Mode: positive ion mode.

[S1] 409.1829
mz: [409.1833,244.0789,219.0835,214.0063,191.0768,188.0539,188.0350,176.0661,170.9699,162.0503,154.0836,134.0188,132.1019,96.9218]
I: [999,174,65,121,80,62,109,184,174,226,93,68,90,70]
Low-mass fragments fit 132.1019 C6H14NO2+. No formula scored well. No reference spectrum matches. tR 19 s.

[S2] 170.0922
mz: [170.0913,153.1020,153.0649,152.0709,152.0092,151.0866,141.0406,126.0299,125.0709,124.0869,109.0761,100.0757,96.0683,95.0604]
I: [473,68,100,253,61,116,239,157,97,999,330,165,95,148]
[M+H]+ of C7H11N3O2; best candidate, uncertain: 1-Methyl-L-histidine, Cn1cnc(CC(N)C(=O)O)c1. Class: Carboxylic acids and derivatives. Estimated probability 0.58. tR 20 s.
Peak formulas, by exact mass: 95.0604 = C5H7N2+; 100.0757 = C5H10NO+; 109.0761 = C6H9N2+; 124.0869 = C6H10N3+; 125.0709 = C6H9N2O+; 126.0299 = C4H4N3O2+; 153.0649 = C7H9N2O2+; 170.0913 = C7H12N3O2+ (precursor)
Possible structures for C7H11N3O2 [M+H]+ (probability): 1-Methyl-L-histidine, Cn1cnc(CC(N)C(=O)O)c1 (0.58); N-Methylhistidine, CNC(Cc1cnc[nH]1)C(=O)O (0.06); not listed (0.36)

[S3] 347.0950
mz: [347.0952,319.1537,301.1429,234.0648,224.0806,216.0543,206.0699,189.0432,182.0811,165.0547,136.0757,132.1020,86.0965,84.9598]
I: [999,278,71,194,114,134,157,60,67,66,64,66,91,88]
Low-mass fragments fit 136.0757 C8H10NO+, 132.1020 C6H14NO2+, 86.0965 C5H12N+. No formula scored well. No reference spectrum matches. tR 21 s.

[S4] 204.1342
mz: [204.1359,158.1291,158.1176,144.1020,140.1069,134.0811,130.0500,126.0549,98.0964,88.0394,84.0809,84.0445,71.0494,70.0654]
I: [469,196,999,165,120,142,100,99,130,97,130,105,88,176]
Ion C8H18N3O3+, likely [M+H]+ of C8H17N3O3; structure open. A better scan would help confirm this. Estimated probability 0.78. tR 23 s.
Peak formulas, by exact mass: 70.0654 = C4H8N+; 71.0494 = C4H7O+; 84.0445 = C4H6NO+; 84.0809 = C5H10N+; 88.0394 = C3H6NO2+; 98.0964 = C6H12N+; 126.0549 = C6H8NO2+; 130.0500 = C5H8NO3+; 134.0811 = C5H12NO3+; 144.1020 = C7H14NO2+; 158.1291 = C7H16N3O+; 204.1359 = C8H18N3O3+ (precursor)

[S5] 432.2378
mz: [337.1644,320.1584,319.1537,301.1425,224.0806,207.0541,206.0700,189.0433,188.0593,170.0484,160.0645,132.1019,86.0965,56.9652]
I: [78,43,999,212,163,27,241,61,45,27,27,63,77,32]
Low-mass fragments fit 132.1019 C6H14NO2+, 86.0965 C5H12N+. No formula scored well. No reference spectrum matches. tR 24 s.

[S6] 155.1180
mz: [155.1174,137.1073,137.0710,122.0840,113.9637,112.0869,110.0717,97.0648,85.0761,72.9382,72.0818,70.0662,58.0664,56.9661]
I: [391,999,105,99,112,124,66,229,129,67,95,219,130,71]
The ion is C8H15N2O+. A better scan would help confirm this. Estimated probability 0.95. tR 26 s.
Peak formulas, by exact mass: 85.0761 = C4H9N2+; 97.0648 = C6H9O+; 137.1073 = C8H13N2+; 155.1174 = C8H15N2O+ (precursor)

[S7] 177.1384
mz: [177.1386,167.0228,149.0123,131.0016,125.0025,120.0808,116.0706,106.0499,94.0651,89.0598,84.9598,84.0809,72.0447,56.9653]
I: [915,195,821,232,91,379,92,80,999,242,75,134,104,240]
Ion C11H17N2+, likely [M+H]+ of C11H16N2; structure open. tR 27 s.

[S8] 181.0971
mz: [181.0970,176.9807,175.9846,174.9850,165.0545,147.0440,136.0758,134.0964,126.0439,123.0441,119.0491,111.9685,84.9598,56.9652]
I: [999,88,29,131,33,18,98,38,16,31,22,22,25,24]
The ion is C9H13N2O2+. tR 28 s.

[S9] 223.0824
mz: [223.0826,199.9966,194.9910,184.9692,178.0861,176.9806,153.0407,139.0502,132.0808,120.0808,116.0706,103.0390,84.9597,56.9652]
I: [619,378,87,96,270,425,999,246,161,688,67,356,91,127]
Ion C9H11N4O3+, likely [M+H]+ of C9H10N4O3; structure open. Estimated probability 0.82. tR 31 s.
Peak formulas, by exact mass: 103.0390 = C4H7O3+; 120.0808 = C8H10N+; 139.0502 = C6H7N2O2+; 153.0407 = C5H5N4O2+; 223.0826 = C9H11N4O3+ (precursor)
Possible structures for C9H10N4O3 [M+H]+ (probability): 1-(3-oxobutyl)-7,9-dihydropurine-6,8-dione, CC(=O)CCn1cnc2[nH]c(O)nc2c1=O (0.10); not listed (0.90)

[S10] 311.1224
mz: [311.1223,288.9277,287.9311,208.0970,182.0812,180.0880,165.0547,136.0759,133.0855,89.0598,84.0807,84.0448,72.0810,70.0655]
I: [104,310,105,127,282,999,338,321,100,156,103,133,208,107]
Best ion formula, uncertain: C14H19N2O6+. Estimated probability 0.58. tR 35 s.
Peak formulas, by exact mass: 70.0655 = C4H8N+; 72.0810 = C4H10N+; 84.0448 = C4H6NO+; 84.0807 = C5H10N+; 89.0598 = C4H9O2+; 136.0759 = C8H10NO+; 165.0547 = C9H9O3+; 182.0812 = C9H12NO3+; 208.0970 = C11H14NO3+; 311.1223 = C14H19N2O6+ (precursor)
Possible structures for C14H18N2O6 [M+H]+ (probability): Glutamyltyrosine, NC(CCC(=O)NC(Cc1ccc(O)cc1)C(=O)O)C(=O)O (0.30); alpha-Glutamyl-Tyrosine, NC(CCC(=O)O)C(=O)NC(Cc1ccc(O)cc1)C(=O)O (0.10); not listed (0.60)

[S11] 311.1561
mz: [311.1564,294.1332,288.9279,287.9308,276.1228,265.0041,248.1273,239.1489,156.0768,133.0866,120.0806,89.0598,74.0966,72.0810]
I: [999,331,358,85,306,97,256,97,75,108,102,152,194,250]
Low-mass fragments fit 120.0806 C8H10N+, 89.0598 C4H9O2+, 74.0966 C4H12N+, 72.0810 C4H10N+. No formula scored well. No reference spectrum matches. tR 45 s.

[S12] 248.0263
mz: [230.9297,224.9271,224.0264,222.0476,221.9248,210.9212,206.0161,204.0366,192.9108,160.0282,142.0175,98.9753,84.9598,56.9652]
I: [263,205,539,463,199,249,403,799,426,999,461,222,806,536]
Precursor loses C2H2O to 206.0161, CO2 to 204.0366. No formula scored well. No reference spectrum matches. tR 55 s.

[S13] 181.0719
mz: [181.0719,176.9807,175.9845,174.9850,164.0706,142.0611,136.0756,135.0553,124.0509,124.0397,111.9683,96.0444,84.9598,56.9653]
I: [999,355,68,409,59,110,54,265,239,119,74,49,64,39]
Ion C7H9N4O2+, likely [M+H]+ of C7H8N4O2; structure open. tR 56 s.

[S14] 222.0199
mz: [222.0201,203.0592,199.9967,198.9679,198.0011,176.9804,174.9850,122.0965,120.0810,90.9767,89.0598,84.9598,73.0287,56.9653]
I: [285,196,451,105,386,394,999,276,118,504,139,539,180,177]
Low-mass fragments fit 73.0287 C3H5O2+. No formula scored well. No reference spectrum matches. tR 58 s.

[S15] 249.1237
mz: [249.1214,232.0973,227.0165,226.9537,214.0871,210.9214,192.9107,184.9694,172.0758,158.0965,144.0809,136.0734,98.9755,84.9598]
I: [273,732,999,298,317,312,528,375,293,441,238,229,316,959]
Best ion formula, uncertain: C13H17N2O3+. Much of the strong signal is not assigned to this ion. tR 59 s.

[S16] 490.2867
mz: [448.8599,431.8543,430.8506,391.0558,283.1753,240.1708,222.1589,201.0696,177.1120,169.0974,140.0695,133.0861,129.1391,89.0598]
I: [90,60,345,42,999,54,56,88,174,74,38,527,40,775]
Low-mass fragments fit 169.0974 C8H13N2O2+, 89.0598 C4H9O2+. Candidate ion formulas, none certain: C21H40N5O8+ (68% of fragment height). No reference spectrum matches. tR 59 s.

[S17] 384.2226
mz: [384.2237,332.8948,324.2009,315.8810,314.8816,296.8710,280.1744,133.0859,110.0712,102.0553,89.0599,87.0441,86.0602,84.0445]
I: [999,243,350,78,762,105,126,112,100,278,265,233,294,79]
Best ion formula, uncertain: C16H34NO9+. The call may need more than this one scan. Estimated probability 0.54. tR 65 s.
Peak formulas, by exact mass: 87.0441 = C4H7O2+; 89.0599 = C4H9O2+; 280.1744 = C12H26NO6+; 324.2009 = C14H30NO7+; 384.2237 = C16H34NO9+ (precursor)

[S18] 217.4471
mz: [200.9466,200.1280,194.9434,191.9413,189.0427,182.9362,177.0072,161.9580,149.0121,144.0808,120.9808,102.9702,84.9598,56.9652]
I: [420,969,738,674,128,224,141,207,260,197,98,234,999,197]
No formula scored well. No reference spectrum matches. tR 107 s.

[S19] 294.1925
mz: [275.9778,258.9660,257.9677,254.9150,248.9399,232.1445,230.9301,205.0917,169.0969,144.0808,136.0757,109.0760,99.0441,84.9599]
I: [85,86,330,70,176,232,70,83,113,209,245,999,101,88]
Low-mass fragments fit 144.0808 C10H10N+, 109.0760 C6H9N2+. No formula scored well. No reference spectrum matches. tR 115 s.

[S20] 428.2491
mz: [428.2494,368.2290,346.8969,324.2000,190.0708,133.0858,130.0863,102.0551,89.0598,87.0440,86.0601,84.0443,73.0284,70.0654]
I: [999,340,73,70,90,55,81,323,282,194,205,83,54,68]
Ion C19H34N5O6+, likely [M+H]+ of C19H33N5O6; structure open. A better scan would help confirm this. Estimated probability 0.83. tR 119 s.
Peak formulas, by exact mass: 70.0654 = C4H8N+; 73.0284 = C3H5O2+; 84.0443 = C4H6NO+; 86.0601 = C4H8NO+; 87.0440 = C4H7O2+; 89.0598 = C4H9O2+; 102.0551 = C4H8NO2+; 130.0863 = C6H12NO2+; 190.0708 = C7H12NO5+; 368.2290 = C17H30N5O4+; 428.2494 = C19H34N5O6+ (precursor)
Possible structures for C19H33N5O6 [M+H]+ (probability): CC(C)C(NC(=O)C1CCCN1C(=O)C(NC(=O)C(N)CC(N)=O)C(C)C)C(=O)O (in silico) (0.07); CC(N)C(=O)NC(C)C(=O)NC(C)C(=O)N1CCCC1C(=O)NC(C(=O)O)C(C)C (0.04); not listed (0.89)

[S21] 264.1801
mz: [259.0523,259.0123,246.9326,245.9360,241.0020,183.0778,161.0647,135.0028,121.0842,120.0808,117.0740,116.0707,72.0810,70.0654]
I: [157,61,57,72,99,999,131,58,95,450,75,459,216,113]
The ion is C12H26NO5+. Another ion of the same compound would help confirm this. Much of the strong signal is not assigned to this ion. tR 122 s.

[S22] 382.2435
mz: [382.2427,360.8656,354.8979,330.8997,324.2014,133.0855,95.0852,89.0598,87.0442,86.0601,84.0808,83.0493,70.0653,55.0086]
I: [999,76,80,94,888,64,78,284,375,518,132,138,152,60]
Candidate ion formulas, none certain: C17H36NO8+ (78% of fragment height). Assuming C17H36NO8+: main product ions: 324.2014 C14H30NO7+, 95.0852 C7H11+, 89.0598 C4H9O2+, 87.0442 C4H7O2+, 83.0493 C5H7O+. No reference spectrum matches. tR 122 s.

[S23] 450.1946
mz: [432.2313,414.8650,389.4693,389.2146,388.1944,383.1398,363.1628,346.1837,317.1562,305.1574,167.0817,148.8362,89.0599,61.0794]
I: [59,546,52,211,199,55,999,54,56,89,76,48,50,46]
Low-mass fragments fit 167.0817 C8H11N2O2+, 89.0599 C4H9O2+. No formula scored well. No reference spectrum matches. tR 122 s.

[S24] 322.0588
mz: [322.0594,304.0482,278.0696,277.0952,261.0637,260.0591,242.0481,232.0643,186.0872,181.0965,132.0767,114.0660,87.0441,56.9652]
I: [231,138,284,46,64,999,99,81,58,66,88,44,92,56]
Precursor loses H2O to 304.0482, CO2 to 278.0696. Low-mass fragments fit 87.0441 C4H7O2+. Candidate ion formulas, none certain: C14H13ClN3O4+ (81% of fragment height). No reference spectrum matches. tR 138 s.

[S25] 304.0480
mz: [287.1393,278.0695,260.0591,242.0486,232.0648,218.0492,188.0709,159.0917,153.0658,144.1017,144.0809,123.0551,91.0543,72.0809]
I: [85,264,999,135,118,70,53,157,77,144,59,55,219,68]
Precursor loses CO2 to 260.0591. Low-mass fragments fit 144.0809 C10H10N+, 91.0543 C7H7+, 72.0809 C4H10N+. Candidate ion formulas, none certain: C14H11ClN3O3+ (69% of fragment height). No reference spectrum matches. tR 141 s.

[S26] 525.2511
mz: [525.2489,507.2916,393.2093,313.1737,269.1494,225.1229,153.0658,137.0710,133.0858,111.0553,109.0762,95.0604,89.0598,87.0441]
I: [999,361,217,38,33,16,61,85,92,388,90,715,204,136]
Precursor loses C5H8O4 to 393.2093. Low-mass fragments fit 137.0710 C7H9N2O+, 111.0553 C5H7N2O+, 109.0762 C6H9N2+, 95.0604 C5H7N2+, 89.0598 C4H9O2+, 87.0441 C4H7O2+. No formula scored well. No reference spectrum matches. tR 150 s.

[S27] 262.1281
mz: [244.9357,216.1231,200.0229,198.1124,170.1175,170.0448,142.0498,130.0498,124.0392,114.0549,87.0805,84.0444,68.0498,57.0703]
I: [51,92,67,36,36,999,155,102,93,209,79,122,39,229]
Ion C11H20NO6+, likely [M+H]+ of C11H19NO6; structure open. Much of the strong signal is not assigned to this ion. tR 165 s.

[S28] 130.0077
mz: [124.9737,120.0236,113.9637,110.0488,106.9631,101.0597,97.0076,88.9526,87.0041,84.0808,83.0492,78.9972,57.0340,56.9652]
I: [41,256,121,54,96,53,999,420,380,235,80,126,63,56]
Low-mass fragments fit 57.0340 C3H5O+. No formula scored well. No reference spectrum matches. tR 165 s.

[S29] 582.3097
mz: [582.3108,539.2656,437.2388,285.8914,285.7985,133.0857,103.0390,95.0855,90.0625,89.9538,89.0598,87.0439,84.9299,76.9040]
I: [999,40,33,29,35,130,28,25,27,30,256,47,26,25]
Best ion formula, uncertain: C27H44N5O9+. A better scan would help confirm this. Estimated probability 0.70. tR 176 s.
Peak formulas, by exact mass: 87.0439 = C4H7O2+; 89.0598 = C4H9O2+; 95.0855 = C7H11+; 103.0390 = C4H7O3+; 437.2388 = C21H33N4O6+; 582.3108 = C27H44N5O9+ (precursor)

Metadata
Source: Homo sapiens
MS platform: Q Exactive
Study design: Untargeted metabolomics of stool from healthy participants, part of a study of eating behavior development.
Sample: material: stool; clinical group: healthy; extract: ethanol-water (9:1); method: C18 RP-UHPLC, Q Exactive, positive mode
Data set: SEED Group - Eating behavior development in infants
Tags: Metabolomics
Repository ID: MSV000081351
